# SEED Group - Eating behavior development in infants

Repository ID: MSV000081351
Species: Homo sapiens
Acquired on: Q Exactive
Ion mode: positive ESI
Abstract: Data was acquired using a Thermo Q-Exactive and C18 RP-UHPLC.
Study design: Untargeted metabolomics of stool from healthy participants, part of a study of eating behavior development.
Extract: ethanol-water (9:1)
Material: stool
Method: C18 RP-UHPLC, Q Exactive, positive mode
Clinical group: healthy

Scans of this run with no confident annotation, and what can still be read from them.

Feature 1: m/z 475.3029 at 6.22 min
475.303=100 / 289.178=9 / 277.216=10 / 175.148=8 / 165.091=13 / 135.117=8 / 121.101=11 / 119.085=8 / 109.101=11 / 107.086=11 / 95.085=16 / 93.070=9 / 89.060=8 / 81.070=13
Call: Formula candidates: C28H43O6+ (91% of fragment height); C26H44NaO6+ (100% of fragment height). If C28H43O6+: fragments: 277.216 C18H29O2+, 175.148 C13H19+, 165.091 C10H13O2+, 135.117 C10H15+, 119.085 C9H11+, 109.101 C8H13+, 107.086 C8H11+, 95.085 C7H11+, 93.070 C7H9+, 81.070 C6H9+.

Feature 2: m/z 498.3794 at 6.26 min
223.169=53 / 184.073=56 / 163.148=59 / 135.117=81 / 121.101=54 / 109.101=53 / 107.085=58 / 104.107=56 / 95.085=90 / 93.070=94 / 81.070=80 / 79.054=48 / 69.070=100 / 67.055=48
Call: Formula candidates: C28H52NO6+ (100% of fragment height). If C28H52NO6+: peaks explained: 223.169 C14H23O2+, 163.148 C12H19+, 135.117 C10H15+, 109.101 C8H13+, 107.085 C8H11+, 95.085 C7H11+, 93.070 C7H9+, 81.070 C6H9+, 79.054 C6H7+, 69.070 C5H9+, 67.055 C5H7+.

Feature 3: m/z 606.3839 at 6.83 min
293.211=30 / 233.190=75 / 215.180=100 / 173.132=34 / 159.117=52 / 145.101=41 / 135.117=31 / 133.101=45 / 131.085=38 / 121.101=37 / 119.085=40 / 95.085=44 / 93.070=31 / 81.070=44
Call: Formula candidates: C30H56NO11+ (100% of fragment height). Small ions: 173.132 C13H17+, 159.117 C12H15+, 145.101 C11H13+, 135.117 C10H15+, 133.101 C10H13+, 131.085 C10H11+, 119.085 C9H11+, 95.085 C7H11+, 93.070 C7H9+, 81.070 C6H9+.

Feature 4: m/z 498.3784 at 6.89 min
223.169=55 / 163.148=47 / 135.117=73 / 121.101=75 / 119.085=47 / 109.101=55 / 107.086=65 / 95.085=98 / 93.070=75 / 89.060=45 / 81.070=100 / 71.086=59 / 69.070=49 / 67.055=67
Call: Likely formula C28H48O6 ([M+NH4]+, ion C28H52NO6+). Confidence 0.87.
Assigned peaks: 67.055 C5H7+ | 69.070 C5H9+ | 71.086 C5H11+ | 81.070 C6H9+ | 93.070 C7H9+ | 95.085 C7H11+ | 107.086 C8H11+ | 109.101 C8H13+ | 119.085 C9H11+ | 135.117 C10H15+ | 163.148 C12H19+ | 223.169 C14H23O2+

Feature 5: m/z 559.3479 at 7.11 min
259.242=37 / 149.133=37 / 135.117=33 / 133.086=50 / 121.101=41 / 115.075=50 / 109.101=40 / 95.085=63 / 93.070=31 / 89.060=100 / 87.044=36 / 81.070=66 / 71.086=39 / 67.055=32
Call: Best ion formula, uncertain: C29H51O10+. This ion alone may not settle the call. Confidence 0.69.
Assigned peaks: 67.055 C5H7+ | 71.086 C5H11+ | 81.070 C6H9+ | 87.044 C4H7O2+ | 89.060 C4H9O2+ | 93.070 C7H9+ | 95.085 C7H11+ | 109.101 C8H13+ | 115.075 C6H11O2+ | 133.086 C6H13O3+ | 135.117 C10H15+ | 149.133 C11H17+ | 259.242 C19H31+

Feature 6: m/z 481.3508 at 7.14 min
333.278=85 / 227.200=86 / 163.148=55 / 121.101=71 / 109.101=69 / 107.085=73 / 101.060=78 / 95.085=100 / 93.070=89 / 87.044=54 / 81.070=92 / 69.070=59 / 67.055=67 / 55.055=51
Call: Likely formula C28H48O6 ([M+H]+, ion C28H49O6+). Confidence 0.71.
Assigned peaks: 55.055 C4H7+ | 67.055 C5H7+ | 69.070 C5H9+ | 81.070 C6H9+ | 87.044 C4H7O2+ | 93.070 C7H9+ | 95.085 C7H11+ | 101.060 C5H9O2+ | 107.085 C8H11+ | 109.101 C8H13+ | 163.148 C12H19+ | 227.200 C14H27O2+ | 333.278 C22H37O2+
Candidates for C28H48O6 [M+H]+, with the chance of each: Brassinolide, CC(C)C(C)C(O)C(O)C(C)C1CCC2C3COC(=O)C4CC(O)C(O)CC4(C)C3CCC12C (0.06) | CC1C=C(CCCCCCCCCCCCC(O)C2CCC(C3CCC(C(C)O)O3)O2)C(=O)O1 (0.04) | none of these (0.90)

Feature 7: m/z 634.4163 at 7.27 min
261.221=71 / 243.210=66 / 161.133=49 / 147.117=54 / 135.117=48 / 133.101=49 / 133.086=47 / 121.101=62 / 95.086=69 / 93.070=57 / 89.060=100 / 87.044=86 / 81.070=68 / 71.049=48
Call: Best ion formula, uncertain: C30H61NNaO11+. This ion alone may not settle the call. Confidence 0.54.
Assigned peaks: 71.049 C4H7O+ | 81.070 C6H9+ | 87.044 C4H7O2+ | 89.060 C4H9O2+ | 93.070 C7H9+ | 95.086 C7H11+ | 133.086 C6H13O3+ | 133.101 C10H13+ | 135.117 C10H15+ | 147.117 C11H15+ | 161.133 C12H17+ | 243.210 C18H27+ | 261.221 C18H29O+

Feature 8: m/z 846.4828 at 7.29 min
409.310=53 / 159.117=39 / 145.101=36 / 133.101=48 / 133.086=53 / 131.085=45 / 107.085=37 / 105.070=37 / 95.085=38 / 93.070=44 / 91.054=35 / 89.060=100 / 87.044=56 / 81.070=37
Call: Small ions: 159.117 C12H15+, 145.101 C11H13+, 133.101 C10H13+, 131.085 C10H11+, 107.085 C8H11+, 105.070 C8H9+, 95.085 C7H11+, 93.070 C7H9+, 91.054 C7H7+, 89.060 C4H9O2+, 87.044 C4H7O2+, 81.070 C6H9+.

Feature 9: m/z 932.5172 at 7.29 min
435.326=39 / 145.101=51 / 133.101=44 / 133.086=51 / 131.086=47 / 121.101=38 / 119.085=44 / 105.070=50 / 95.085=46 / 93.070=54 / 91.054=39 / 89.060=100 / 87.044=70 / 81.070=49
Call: Small ions: 145.101 C11H13+, 133.101 C10H13+, 131.086 C10H11+, 119.085 C9H11+, 105.070 C8H9+, 95.085 C7H11+, 93.070 C7H9+, 91.054 C7H7+, 89.060 C4H9O2+, 87.044 C4H7O2+, 81.070 C6H9+.

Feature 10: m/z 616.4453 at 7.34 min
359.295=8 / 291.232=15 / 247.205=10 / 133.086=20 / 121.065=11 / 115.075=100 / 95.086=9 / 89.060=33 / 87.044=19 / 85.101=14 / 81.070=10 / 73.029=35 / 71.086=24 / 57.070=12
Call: Small ions: 95.086 C7H11+, 89.060 C4H9O2+, 87.044 C4H7O2+, 85.101 C6H13+, 81.070 C6H9+, 73.029 C3H5O2+, 71.086 C5H11+, 57.070 C4H9+.

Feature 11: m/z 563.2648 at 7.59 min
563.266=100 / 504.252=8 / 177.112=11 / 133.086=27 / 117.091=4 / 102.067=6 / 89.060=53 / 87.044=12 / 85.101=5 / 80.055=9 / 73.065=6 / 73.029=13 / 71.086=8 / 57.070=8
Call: Formula candidates: C33H39O8+ (91% of fragment height). Small ions: 89.060 C4H9O2+, 87.044 C4H7O2+, 85.101 C6H13+, 73.065 C4H9O+, 73.029 C3H5O2+, 71.086 C5H11+, 57.070 C4H9+.

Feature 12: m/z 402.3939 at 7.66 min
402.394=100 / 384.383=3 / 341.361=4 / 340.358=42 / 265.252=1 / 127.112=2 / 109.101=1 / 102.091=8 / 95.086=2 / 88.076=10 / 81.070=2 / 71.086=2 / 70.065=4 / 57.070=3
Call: [M+H]+ of C24H51NO3; a weak lead is 2-[2-(2-hydroxyethoxy)ethyl-octadecylamino]ethanol, CCCCCCCCCCCCCCCCCCN(CCO)CCOCCO or something close to it. Confidence 0.62.
Assigned peaks: 57.070 C4H9+ | 70.065 C4H8N+ | 71.086 C5H11+ | 81.070 C6H9+ | 88.076 C4H10NO+ | 95.086 C7H11+ | 102.091 C5H12NO+ | 127.112 C8H15O+ | 340.358 C22H46NO+ | 384.383 C24H50NO2+ | 402.394 C24H52NO3+ (precursor)
Candidates for C24H51NO3 [M+H]+, with the chance of each: 2-[2-(2-hydroxyethoxy)ethyl-octadecylamino]ethanol, CCCCCCCCCCCCCCCCCCN(CCO)CCOCCO (0.62) | none of these (0.38)

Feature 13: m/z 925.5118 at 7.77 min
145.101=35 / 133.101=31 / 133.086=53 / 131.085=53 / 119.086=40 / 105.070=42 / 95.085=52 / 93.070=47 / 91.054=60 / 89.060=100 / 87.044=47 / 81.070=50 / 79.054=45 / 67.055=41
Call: Small ions: 145.101 C11H13+, 133.101 C10H13+, 131.085 C10H11+, 119.086 C9H11+, 105.070 C8H9+, 95.085 C7H11+, 93.070 C7H9+, 91.054 C7H7+, 89.060 C4H9O2+, 87.044 C4H7O2+, 81.070 C6H9+, 79.054 C6H7+, 67.055 C5H7+.

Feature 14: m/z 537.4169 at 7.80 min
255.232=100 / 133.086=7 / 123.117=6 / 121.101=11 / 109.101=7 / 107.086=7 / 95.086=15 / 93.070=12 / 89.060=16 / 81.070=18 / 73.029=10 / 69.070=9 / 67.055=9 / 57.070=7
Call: Formula candidates: C32H57O6+ (100% of fragment height). Small ions: 123.117 C9H15+, 109.101 C8H13+, 107.086 C8H11+, 95.086 C7H11+, 93.070 C7H9+, 89.060 C4H9O2+, 81.070 C6H9+, 73.029 C3H5O2+, 69.070 C5H9+, 67.055 C5H7+, 57.070 C4H9+.

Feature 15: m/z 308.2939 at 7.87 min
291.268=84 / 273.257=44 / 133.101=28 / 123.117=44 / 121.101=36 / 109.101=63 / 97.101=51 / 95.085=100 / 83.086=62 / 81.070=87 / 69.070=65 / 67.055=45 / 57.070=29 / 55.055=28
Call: Likely formula C20H37NO ([M+H]+, ion C20H38NO+). Confidence 0.86.
Assigned peaks: 55.055 C4H7+ | 57.070 C4H9+ | 67.055 C5H7+ | 69.070 C5H9+ | 81.070 C6H9+ | 83.086 C6H11+ | 95.085 C7H11+ | 97.101 C7H13+ | 109.101 C8H13+ | 123.117 C9H15+ | 133.101 C10H13+ | 273.257 C20H33+ | 291.268 C20H35O+

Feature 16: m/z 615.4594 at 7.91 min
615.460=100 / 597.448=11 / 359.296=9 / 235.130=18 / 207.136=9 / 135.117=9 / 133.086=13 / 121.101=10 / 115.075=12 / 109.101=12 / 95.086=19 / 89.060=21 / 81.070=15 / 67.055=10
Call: Likely formula C36H64O6 ([M+Na]+, ion C36H64NaO6+). Confidence 0.84.
Assigned peaks: 67.055 C5H7+ | 81.070 C6H9+ | 95.086 C7H11+ | 109.101 C8H13+ | 115.075 C6H11O2+ | 135.117 C10H15+ | 207.136 C11H20NaO2+ | 235.130 C12H20NaO3+ | 359.296 C24H39O2+ | 597.448 C36H62NaO5+ | 615.460 C36H64NaO6+ (precursor)

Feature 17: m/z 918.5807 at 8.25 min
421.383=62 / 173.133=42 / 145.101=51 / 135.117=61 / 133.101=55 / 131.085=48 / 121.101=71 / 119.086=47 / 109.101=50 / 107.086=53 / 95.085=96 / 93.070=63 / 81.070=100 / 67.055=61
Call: Small ions: 173.133 C13H17+, 145.101 C11H13+, 135.117 C10H15+, 133.101 C10H13+, 131.085 C10H11+, 119.086 C9H11+, 109.101 C8H13+, 107.086 C8H11+, 95.085 C7H11+, 93.070 C7H9+, 81.070 C6H9+, 67.055 C5H7+.

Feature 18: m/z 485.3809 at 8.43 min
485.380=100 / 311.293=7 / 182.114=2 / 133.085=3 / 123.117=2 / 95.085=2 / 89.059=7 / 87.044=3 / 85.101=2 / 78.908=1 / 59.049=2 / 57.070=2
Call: Likely formula C26H54O6 ([M+Na]+, ion C26H54NaO6+). Class: Organooxygen compounds. This ion alone may not settle the call. Confidence 0.87.
Assigned peaks: 57.070 C4H9+ | 59.049 C3H7O+ | 85.101 C6H13+ | 87.044 C4H7O2+ | 95.085 C7H11+ | 123.117 C9H15+ | 311.293 C20H39O2+ | 485.380 C26H54NaO6+ (precursor)

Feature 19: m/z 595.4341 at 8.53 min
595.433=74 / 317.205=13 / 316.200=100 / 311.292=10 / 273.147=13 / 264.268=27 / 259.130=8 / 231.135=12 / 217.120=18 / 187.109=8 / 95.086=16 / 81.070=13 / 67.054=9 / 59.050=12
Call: Small ions: 95.086 C7H11+, 81.070 C6H9+, 67.054 C5H7+, 59.050 C3H7O+.

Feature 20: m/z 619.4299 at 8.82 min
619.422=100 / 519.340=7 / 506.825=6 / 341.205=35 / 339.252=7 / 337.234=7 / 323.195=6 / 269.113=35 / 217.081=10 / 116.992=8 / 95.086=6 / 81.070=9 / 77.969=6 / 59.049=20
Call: Formula candidates: C35H59N2O7+ (71% of fragment height). Small ions: 95.086 C7H11+, 81.070 C6H9+, 59.049 C3H7O+.

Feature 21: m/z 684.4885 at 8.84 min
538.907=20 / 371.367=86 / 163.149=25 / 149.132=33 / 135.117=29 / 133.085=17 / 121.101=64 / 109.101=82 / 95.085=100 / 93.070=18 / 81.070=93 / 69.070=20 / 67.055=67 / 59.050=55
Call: Formula candidates: C34H70NO12+ (96% of fragment height). Small ions: 163.149 C12H19+, 149.132 C11H17+, 135.117 C10H15+, 109.101 C8H13+, 95.085 C7H11+, 93.070 C7H9+, 81.070 C6H9+, 69.070 C5H9+, 67.055 C5H7+, 59.050 C3H7O+.

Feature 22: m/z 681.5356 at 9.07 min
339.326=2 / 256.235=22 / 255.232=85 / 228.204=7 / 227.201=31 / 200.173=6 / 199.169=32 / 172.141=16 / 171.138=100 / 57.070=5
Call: Formula candidates: C46H69N2O2+ (75% of fragment height). Small ions: 57.070 C4H9+.

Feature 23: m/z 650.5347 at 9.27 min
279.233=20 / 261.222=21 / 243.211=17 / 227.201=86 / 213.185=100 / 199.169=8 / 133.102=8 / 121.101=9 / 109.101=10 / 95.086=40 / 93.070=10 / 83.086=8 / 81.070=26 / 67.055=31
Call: Best ion formula, uncertain: C39H72NO6+. Confidence 0.59.
Assigned peaks: 67.055 C5H7+ | 81.070 C6H9+ | 83.086 C6H11+ | 93.070 C7H9+ | 95.086 C7H11+ | 109.101 C8H13+ | 133.102 C10H13+ | 199.169 C12H23O2+ | 213.185 C13H25O2+ | 227.201 C14H27O2+ | 243.211 C18H27+ | 261.222 C18H29O+ | 279.233 C18H31O2+

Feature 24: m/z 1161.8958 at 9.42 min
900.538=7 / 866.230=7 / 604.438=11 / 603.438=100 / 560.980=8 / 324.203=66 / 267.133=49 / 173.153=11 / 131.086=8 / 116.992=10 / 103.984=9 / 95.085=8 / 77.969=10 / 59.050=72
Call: Small ions: 131.086 C10H11+, 95.085 C7H11+, 59.050 C3H7O+.
